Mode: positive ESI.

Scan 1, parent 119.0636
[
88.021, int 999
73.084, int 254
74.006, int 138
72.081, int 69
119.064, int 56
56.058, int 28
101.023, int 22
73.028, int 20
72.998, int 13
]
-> Tentatively 1,1,3-Trimethyl-2-thiourea, CNC(=S)N(C)C (C4H10N2S, [M+H]+). Confidence 0.58. Retention time: 2.9 min.
Peak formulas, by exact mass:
72.081: C4H10N+ (loss of HNS)
74.006: C2H4NS+ (loss of C2H7N)
88.021: C3H6NS+ (loss of CH5N)
119.064: C4H11N2S+ precursor
Candidates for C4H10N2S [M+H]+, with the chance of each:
0.58 1,1,3-Trimethyl-2-thiourea, CNC(=S)N(C)C
0.42 something else

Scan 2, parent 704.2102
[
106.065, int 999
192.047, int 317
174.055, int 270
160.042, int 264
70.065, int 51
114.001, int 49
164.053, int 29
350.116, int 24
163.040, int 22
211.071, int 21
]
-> Low-mass fragments fit 106.065 C7H8N+, 70.065 C4H8N+. Retention time: 3.9 min.

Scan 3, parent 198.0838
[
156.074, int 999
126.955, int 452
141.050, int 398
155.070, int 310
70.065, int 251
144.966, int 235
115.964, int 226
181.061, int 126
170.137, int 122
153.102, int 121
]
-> Mass differences fit C2H2O to 156.074. Low-mass fragments fit 153.102 C8H13N2O+, 70.065 C4H8N+. Retention time: 4.1 min.

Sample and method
Organism: Nicotiana benthamiana
Mass spectrometer: Q Exactive
Sample metadata: genotype: empty vector control
Data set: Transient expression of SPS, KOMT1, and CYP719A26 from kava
Tags: PmCYP719A26, kava
Repository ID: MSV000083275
